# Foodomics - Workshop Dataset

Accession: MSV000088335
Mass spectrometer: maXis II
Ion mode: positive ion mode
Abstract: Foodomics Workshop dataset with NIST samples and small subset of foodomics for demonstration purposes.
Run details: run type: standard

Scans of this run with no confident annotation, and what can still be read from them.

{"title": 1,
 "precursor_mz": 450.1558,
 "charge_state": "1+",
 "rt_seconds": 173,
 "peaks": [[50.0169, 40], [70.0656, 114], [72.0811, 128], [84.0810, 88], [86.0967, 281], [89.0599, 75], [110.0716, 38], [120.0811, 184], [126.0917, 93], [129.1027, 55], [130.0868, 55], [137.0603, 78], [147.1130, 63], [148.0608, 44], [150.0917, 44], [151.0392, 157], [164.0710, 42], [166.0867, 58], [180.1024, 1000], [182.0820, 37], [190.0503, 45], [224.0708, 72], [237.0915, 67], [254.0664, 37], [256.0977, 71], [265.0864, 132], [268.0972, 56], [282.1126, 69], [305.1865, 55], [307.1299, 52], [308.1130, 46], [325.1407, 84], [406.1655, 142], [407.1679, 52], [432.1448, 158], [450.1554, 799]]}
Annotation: Ion C25H24NO7+, likely [M+H]+ of C25H23NO7; structure open. (p = 0.76).
Assigned peaks: 70.0656 = C4H8N+ | 72.0811 = C4H10N+ | 84.0810 = C5H10N+ | 86.0967 = C5H12N+ | 120.0811 = C8H10N+ | 126.0917 = C7H12NO+ | 130.0868 = C6H12NO2+ | 137.0603 = C8H9O2+ | 148.0608 = C5H10NO4+ | 150.0917 = C9H12NO+ | 151.0392 = C8H7O3+ | 164.0710 = C9H10NO2+ | 166.0867 = C9H12NO2+ | 180.1024 = C10H14NO2+ | 190.0503 = C10H8NO3+ | 224.0708 = C14H10NO2+ | 237.0915 = C16H13O2+ | 256.0977 = C15H14NO3+ | 265.0864 = C17H13O3+ | 268.0972 = C16H14NO3+ | 282.1126 = C17H16NO3+ | 308.1130 = C15H18NO6+ | 406.1655 = C24H24NO5+ (loss of CO2) | 432.1448 = C25H22NO6+ (loss of H2O) | 450.1554 = precursor

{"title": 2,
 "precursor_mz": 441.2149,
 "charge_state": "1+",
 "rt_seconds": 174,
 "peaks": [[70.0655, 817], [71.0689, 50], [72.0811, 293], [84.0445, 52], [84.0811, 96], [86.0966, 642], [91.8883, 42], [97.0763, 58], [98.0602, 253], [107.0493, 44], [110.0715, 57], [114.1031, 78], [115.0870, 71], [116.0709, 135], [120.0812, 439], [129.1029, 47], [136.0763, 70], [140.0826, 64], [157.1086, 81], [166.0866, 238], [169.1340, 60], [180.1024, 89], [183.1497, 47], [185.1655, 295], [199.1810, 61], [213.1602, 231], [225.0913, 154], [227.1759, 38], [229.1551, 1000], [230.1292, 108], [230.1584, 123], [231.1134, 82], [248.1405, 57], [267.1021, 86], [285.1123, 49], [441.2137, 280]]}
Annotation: Candidate ion formulas, none certain: C23H29N4O5+ 0.50. Top candidate: [M+H]+ of C23H28N4O5. If C23H29N4O5+: main product ions: 285.1123 C17H17O4+, 267.1021 C17H15O3+, 248.1405 C13H18N3O2+, 231.1134 C13H15N2O2+, 230.1292 C13H16N3O+, 229.1551 C11H21N2O3+, 225.0913 C15H13O2+, 213.1602 C11H21N2O2+, 199.1810 C11H23N2O+, 185.1655 C10H21N2O+, 183.1497 C10H19N2O+, 180.1024 C10H14NO2+, 169.1340 C9H17N2O+, 166.0866 C9H12NO2+, 157.1086 C6H13N4O+, 140.0826 C6H10N3O+, 136.0763 C8H10NO+, 129.1029 C6H13N2O+, 120.0812 C8H10N+, 116.0709 C5H10NO2+, 115.0870 C5H11N2O+, 114.1031 C5H12N3+, 110.0715 C5H8N3+, 107.0493 C7H7O+, 98.0602 C5H8NO+, 97.0763 C5H9N2+, 86.0966 C5H12N+, 84.0811 C5H10N+, 84.0445 C4H6NO+, 72.0811 C4H10N+, 70.0655 C4H8N+. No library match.

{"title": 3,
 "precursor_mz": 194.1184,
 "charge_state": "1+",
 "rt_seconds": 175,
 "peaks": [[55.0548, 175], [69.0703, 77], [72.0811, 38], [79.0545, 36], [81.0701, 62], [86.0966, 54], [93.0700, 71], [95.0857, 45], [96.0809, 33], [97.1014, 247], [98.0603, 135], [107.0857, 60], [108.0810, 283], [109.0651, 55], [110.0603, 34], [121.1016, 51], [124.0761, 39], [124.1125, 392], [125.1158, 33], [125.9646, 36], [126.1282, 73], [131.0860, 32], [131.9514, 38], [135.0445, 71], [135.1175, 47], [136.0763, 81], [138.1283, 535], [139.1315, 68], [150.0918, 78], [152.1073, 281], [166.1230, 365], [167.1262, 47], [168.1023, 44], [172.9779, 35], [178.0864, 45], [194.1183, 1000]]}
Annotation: Best ion formula, uncertain: C11H16NO2+. This scan alone may not settle the call. (p = 0.68).
Assigned peaks: 55.0548 = C4H7+ | 69.0703 = C5H9+ | 72.0811 = C4H10N+ | 79.0545 = C6H7+ | 81.0701 = C6H9+ | 86.0966 = C5H12N+ | 93.0700 = C7H9+ | 95.0857 = C7H11+ (loss of C4H5NO2) | 96.0809 = C6H10N+ (loss of C5H6O2) | 97.1014 = C7H13+ (loss of C4H3NO2) | 98.0603 = C5H8NO+ (loss of C6H8O) | 107.0857 = C8H11+ (loss of C3H5NO2) | 108.0810 = C7H10N+ (loss of C4H6O2) | 109.0651 = C7H9O+ (loss of C4H7NO) | 110.0603 = C6H8NO+ (loss of C5H8O) | 121.1016 = C9H13+ (loss of C2H3NO2) | 124.0761 = C7H10NO+ (loss of C4H6O) | 124.1125 = C8H14N+ (loss of C3H2O2) | 131.0860 = C10H11+ (loss of CH5NO2) | 135.0445 = C8H7O2+ (loss of C3H9N) | 135.1175 = C10H15+ (loss of CHNO2) | 136.0763 = C8H10NO+ (loss of C3H6O) | 138.1283 = C9H16N+ (loss of C2O2) | 150.0918 = C9H12NO+ (loss of C2H4O) | 152.1073 = C9H14NO+ (loss of C2H2O) | 166.1230 = C10H16NO+ (loss of CO) | 168.1023 = C9H14NO2+ (loss of C2H2) | 178.0864 = C10H12NO2+ (loss of CH4) | 194.1183 = precursor

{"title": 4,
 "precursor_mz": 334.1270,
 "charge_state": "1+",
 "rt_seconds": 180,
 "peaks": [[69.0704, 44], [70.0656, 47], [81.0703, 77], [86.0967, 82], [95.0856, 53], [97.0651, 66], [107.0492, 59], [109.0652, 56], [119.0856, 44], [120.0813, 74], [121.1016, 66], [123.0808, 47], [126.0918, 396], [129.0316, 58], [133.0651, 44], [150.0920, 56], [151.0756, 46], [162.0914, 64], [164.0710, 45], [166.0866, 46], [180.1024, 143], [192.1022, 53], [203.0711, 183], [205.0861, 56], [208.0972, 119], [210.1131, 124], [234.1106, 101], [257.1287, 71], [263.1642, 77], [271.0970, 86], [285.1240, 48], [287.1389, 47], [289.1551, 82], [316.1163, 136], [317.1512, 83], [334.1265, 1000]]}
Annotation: Losses from the precursor: H2O to 316.1163. Candidate ion formulas, none certain: C15H21NNaO6+ 0.52. Top candidate: [M+Na]+ of C15H21NO6. If C15H21NNaO6+: fragments: 316.1163 C15H19NNaO5+, 234.1106 C11H17NNaO3+, 210.1131 C11H16NO3+, 208.0972 C11H14NO3+, 205.0861 C12H13O3+, 203.0711 C12H11O3+, 192.1022 C11H14NO2+, 180.1024 C10H14NO2+, 166.0866 C9H12NO2+, 164.0710 C9H10NO2+, 162.0914 C10H12NO+, 151.0756 C9H11O2+, 150.0920 C9H12NO+, 133.0651 C9H9O+, 129.0316 C7H6NaO+, 126.0918 C7H12NO+, 123.0808 C8H11O+, 121.1016 C9H13+, 120.0813 C8H10N+, 119.0856 C9H11+, 109.0652 C7H9O+, 107.0492 C7H7O+, 97.0651 C6H9O+, 95.0856 C7H11+, 86.0967 C5H12N+, 81.0703 C6H9+, 70.0656 C4H8N+, 69.0704 C5H9+. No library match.

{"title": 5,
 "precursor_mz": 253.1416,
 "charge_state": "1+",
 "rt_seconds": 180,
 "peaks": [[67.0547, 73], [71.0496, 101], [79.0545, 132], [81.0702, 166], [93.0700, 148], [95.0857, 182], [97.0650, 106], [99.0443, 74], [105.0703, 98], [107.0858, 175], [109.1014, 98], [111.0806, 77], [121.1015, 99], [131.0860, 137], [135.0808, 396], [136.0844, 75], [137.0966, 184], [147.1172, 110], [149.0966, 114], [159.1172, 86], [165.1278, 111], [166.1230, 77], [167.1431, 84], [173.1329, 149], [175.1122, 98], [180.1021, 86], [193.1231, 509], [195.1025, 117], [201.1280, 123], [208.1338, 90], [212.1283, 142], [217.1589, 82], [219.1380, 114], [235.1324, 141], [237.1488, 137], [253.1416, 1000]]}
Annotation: Best ion formula, uncertain: C12H22NaO4+. (p = 0.57).
Assigned peaks: 67.0547 = C5H7+ | 71.0496 = C4H7O+ | 79.0545 = C6H7+ | 81.0702 = C6H9+ | 93.0700 = C7H9+ | 95.0857 = C7H11+ | 97.0650 = C6H9O+ | 99.0443 = C5H7O2+ | 105.0703 = C8H9+ | 107.0858 = C8H11+ | 109.1014 = C8H13+ | 111.0806 = C7H11O+ | 121.1015 = C9H13+ | 131.0860 = C10H11+ | 135.0808 = C9H11O+ | 137.0966 = C9H13O+ | 147.1172 = C11H15+ | 149.0966 = C10H13O+ | 159.1172 = C12H15+ (loss of H7NaO4) | 165.1278 = C11H17O+ (loss of CH5NaO3) | 167.1431 = C11H19O+ (loss of CH3NaO3) | 175.1122 = C12H15O+ (loss of H7NaO3) | 193.1231 = C12H17O2+ (loss of H5NaO2) | 253.1416 = precursor

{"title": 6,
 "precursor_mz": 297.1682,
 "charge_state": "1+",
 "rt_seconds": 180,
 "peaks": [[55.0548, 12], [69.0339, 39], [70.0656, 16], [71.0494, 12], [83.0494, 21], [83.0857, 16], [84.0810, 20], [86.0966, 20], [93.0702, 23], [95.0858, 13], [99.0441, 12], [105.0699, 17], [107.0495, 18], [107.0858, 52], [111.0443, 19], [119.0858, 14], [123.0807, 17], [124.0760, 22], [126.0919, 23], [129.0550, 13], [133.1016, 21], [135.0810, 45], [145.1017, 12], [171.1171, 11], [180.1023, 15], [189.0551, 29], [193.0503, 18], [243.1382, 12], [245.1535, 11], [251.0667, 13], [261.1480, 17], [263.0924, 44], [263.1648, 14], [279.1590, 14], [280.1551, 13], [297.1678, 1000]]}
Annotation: Losses from the precursor: H2O to 279.1590, 2 H2O to 261.1480. By mass alone: 171.1171 C13H15+, 145.1017 C11H13+, 133.1016 C10H13+, 129.0550 C6H9O3+, 126.0919 C7H12NO+, 124.0760 C7H10NO+, 123.0807 C8H11O+, 119.0858 C9H11+, 111.0443 C6H7O2+, 107.0858 C8H11+, 107.0495 C7H7O+, 105.0699 C8H9+, 99.0441 C5H7O2+, 95.0858 C7H11+, 93.0702 C7H9+, 86.0966 C5H12N+, 84.0810 C5H10N+, 83.0857 C6H11+, 83.0494 C5H7O+, 71.0494 C4H7O+, 70.0656 C4H8N+, 69.0339 C4H5O+, 55.0548 C4H7+. No formula scored well. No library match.

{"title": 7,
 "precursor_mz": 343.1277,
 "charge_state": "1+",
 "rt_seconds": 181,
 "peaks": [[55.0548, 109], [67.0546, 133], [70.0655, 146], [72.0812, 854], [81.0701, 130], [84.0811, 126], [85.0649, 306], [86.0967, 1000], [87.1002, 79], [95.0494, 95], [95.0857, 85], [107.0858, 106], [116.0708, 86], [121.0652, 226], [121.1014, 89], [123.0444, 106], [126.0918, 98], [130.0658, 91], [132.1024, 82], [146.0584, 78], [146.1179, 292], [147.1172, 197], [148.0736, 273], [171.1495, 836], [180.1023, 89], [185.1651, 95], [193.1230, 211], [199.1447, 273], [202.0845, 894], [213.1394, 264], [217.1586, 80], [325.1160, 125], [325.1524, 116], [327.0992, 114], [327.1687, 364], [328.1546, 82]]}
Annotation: Ion C16H20N2NaO5+, likely [M+Na]+ of C16H20N2O5; structure open. This ion alone may not settle the call. (p = 0.77).
Assigned peaks: 55.0548 = C4H7+ | 67.0546 = C5H7+ | 70.0655 = C4H8N+ | 72.0812 = C4H10N+ | 81.0701 = C6H9+ | 84.0811 = C5H10N+ | 85.0649 = C5H9O+ | 86.0967 = C5H12N+ | 95.0494 = C6H7O+ | 95.0857 = C7H11+ | 107.0858 = C8H11+ | 116.0708 = C5H10NO2+ | 121.0652 = C8H9O+ | 121.1014 = C9H13+ | 123.0444 = C7H7O2+ | 126.0918 = C7H12NO+ | 130.0658 = C9H8N+ | 132.1024 = C6H14NO2+ | 146.0584 = C7H9NNaO+ | 146.1179 = C7H16NO2+ | 147.1172 = C11H15+ | 148.0736 = C7H11NNaO+ | 180.1023 = C10H14NO2+ | 193.1230 = C12H17O2+ | 202.0845 = C10H13NNaO2+ | 213.1394 = C14H17N2+ | 325.1160 = C16H18N2NaO4+ (loss of H2O)

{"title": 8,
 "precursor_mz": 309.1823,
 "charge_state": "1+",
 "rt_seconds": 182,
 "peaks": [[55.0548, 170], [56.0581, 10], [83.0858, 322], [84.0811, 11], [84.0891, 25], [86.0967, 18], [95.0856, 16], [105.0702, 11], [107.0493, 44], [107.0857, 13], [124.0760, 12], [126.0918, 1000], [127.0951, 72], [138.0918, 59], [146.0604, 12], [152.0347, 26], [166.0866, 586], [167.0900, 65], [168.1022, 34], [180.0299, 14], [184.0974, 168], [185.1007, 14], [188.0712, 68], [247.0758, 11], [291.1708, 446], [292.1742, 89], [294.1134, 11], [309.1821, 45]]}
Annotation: Losses from the precursor: H2O to 291.1708. Candidate ion formulas, none certain: C16H25N2O4+ 0.83. Top candidate: [M+H]+ of C16H24N2O4. If C16H25N2O4+: peaks explained: 291.1708 C16H23N2O3+, 184.0974 C9H14NO3+, 166.0866 C9H12NO2+, 138.0918 C8H12NO+, 126.0918 C7H12NO+, 107.0493 C7H7O+, 83.0858 C6H11+, 55.0548 C4H7+. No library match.

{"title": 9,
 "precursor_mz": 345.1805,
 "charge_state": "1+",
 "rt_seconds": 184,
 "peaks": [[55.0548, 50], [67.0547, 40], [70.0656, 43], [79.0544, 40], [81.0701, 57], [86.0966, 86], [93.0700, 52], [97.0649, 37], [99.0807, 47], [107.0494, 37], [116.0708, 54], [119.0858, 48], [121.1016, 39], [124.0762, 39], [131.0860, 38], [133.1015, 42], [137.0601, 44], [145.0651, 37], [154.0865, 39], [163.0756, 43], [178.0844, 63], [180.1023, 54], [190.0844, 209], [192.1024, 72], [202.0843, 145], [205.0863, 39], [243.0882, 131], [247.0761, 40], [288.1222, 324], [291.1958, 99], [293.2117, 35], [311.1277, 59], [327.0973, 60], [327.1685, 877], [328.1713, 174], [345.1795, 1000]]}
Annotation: By mass alone: 119.0858 C9H11+, 116.0708 C5H10NO2+, 99.0807 C6H11O+, 93.0700 C7H9+, 86.0966 C5H12N+, 81.0701 C6H9+, 55.0548 C4H7+. No formula scored well. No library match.

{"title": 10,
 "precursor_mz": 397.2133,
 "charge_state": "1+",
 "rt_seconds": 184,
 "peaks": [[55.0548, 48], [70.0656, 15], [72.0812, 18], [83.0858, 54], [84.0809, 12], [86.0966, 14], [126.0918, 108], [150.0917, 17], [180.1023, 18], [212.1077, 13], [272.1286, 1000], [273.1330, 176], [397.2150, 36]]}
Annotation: Best ion formula, uncertain: C23H29N2O4+. (p = 0.67).
Assigned peaks: 55.0548 = C4H7+ | 83.0858 = C6H11+ | 126.0918 = C7H12NO+ | 272.1286 = C16H18NO3+ | 397.2150 = precursor

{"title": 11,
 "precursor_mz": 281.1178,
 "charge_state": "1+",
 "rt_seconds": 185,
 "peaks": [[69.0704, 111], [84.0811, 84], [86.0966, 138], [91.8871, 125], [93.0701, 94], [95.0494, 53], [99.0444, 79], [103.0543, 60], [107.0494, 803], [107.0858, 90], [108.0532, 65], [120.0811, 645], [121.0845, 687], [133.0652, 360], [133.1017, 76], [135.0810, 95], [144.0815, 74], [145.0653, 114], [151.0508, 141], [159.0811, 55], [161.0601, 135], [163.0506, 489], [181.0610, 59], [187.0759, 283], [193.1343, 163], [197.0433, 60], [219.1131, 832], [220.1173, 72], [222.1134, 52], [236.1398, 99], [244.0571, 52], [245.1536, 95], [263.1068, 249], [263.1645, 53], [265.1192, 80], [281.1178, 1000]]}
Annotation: Losses from the precursor: H2O to 263.1068. By mass alone: 144.0815 C10H10N+, 135.0810 C9H11O+, 133.1017 C10H13+, 120.0811 C8H10N+, 107.0858 C8H11+, 107.0494 C7H7O+, 103.0543 C8H7+, 99.0444 C5H7O2+, 95.0494 C6H7O+, 93.0701 C7H9+, 86.0966 C5H12N+, 84.0811 C5H10N+, 69.0704 C5H9+. No formula scored well. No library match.

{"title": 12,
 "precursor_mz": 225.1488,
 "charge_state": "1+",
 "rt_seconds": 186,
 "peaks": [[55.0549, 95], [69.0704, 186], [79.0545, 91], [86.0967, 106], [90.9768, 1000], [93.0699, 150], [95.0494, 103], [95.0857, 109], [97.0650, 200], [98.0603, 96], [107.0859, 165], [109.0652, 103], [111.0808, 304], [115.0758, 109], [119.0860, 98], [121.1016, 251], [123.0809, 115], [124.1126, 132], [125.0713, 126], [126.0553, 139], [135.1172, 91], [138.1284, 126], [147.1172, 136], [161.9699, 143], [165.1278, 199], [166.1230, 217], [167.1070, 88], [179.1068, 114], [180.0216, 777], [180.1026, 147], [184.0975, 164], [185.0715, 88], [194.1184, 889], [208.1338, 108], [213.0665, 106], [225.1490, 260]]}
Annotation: Losses from the precursor: C2H6O to 179.1068, C2H4O2 to 165.1278. By mass alone: 166.1230 C10H16NO+, 165.1278 C11H17O+, 147.1172 C11H15+, 135.1172 C10H15+, 123.0809 C8H11O+, 121.1016 C9H13+, 119.0860 C9H11+, 115.0758 C6H11O2+, 111.0808 C7H11O+, 109.0652 C7H9O+, 107.0859 C8H11+, 97.0650 C6H9O+, 95.0857 C7H11+, 95.0494 C6H7O+, 93.0699 C7H9+, 86.0967 C5H12N+, 79.0545 C6H7+, 69.0704 C5H9+, 55.0549 C4H7+. No formula scored well. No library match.

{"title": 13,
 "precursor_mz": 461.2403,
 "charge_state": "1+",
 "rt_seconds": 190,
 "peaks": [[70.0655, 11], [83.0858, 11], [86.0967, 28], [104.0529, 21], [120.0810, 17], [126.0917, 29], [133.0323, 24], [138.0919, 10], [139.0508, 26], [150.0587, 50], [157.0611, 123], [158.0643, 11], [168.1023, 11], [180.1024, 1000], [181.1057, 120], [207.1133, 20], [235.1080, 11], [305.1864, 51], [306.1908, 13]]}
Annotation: By mass alone: 157.0611 C6H9N2O3+. Candidate ion formulas, none certain: C23H33N4O6+ 0.30. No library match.

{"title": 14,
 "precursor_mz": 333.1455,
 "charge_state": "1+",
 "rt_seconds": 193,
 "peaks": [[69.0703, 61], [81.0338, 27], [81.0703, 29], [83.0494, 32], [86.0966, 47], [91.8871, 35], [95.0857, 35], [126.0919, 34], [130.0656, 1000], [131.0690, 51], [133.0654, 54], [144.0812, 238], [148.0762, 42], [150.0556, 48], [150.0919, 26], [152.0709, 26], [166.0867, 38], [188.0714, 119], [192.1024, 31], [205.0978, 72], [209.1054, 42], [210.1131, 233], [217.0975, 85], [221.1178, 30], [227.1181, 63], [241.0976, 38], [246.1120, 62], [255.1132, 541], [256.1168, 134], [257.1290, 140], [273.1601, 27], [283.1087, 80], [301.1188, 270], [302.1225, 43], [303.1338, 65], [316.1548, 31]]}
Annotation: Best ion formula, uncertain: C17H21N2O5+. (p = 0.63).
Assigned peaks: 69.0703 = C5H9+ | 86.0966 = C5H12N+ | 130.0656 = C9H8N+ | 133.0654 = C9H9O+ | 144.0812 = C10H10N+ | 148.0762 = C9H10NO+ | 150.0556 = C8H8NO2+ | 188.0714 = C11H10NO2+ | 205.0978 = C11H13N2O2+ | 210.1131 = C11H16NO3+ | 217.0975 = C12H13N2O2+ | 227.1181 = C14H15N2O+ | 255.1132 = C15H15N2O2+ (loss of C2H6O3) | 257.1290 = C15H17N2O2+ (loss of C2H4O3) | 283.1087 = C16H15N2O3+ (loss of CH6O2) | 301.1188 = C16H17N2O4+ (loss of CH4O) | 303.1338 = C16H19N2O4+ (loss of CH2O)

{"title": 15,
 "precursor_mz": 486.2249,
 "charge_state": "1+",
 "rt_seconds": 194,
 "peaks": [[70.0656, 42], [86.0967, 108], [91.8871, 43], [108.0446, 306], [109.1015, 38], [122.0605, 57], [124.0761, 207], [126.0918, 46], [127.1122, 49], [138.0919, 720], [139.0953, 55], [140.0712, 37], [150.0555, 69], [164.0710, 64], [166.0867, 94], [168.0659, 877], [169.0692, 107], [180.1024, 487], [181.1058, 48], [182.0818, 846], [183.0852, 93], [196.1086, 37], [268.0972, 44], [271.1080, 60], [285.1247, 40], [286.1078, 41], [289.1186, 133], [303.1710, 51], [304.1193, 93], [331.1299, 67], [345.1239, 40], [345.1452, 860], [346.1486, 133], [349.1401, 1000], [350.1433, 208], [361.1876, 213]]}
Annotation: By mass alone: 168.0659 C8H10NO3+, 138.0919 C8H12NO+, 124.0761 C7H10NO+, 122.0605 C7H8NO+, 108.0446 C6H6NO+, 86.0967 C5H12N+. Candidate ion formulas, none certain: C25H32N3O7+ 0.40. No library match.

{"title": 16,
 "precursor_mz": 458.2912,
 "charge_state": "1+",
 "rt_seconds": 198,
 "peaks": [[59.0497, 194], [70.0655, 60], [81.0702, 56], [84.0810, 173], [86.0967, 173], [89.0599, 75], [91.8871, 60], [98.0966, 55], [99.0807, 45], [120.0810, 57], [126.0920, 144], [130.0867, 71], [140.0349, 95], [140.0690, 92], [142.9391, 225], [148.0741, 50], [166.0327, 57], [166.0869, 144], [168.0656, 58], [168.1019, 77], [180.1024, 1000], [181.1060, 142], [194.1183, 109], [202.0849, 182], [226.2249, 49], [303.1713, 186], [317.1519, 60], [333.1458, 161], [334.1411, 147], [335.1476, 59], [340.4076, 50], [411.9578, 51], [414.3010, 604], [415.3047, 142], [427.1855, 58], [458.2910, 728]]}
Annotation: Losses from the precursor: CO2 to 414.3010. Candidate ion formulas, none certain: C27H40NO5+ 0.58. If C27H40NO5+: assigned ions: 414.3010 C26H40NO3+, 194.1183 C11H16NO2+, 180.1024 C10H14NO2+, 168.1019 C9H14NO2+, 168.0656 C8H10NO3+, 166.0869 C9H12NO2+, 140.0349 C6H6NO3+, 130.0867 C6H12NO2+, 126.0920 C7H12NO+, 120.0810 C8H10N+, 99.0807 C6H11O+, 98.0966 C6H12N+, 86.0967 C5H12N+, 84.0810 C5H10N+, 81.0702 C6H9+, 70.0655 C4H8N+, 59.0497 C3H7O+. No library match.
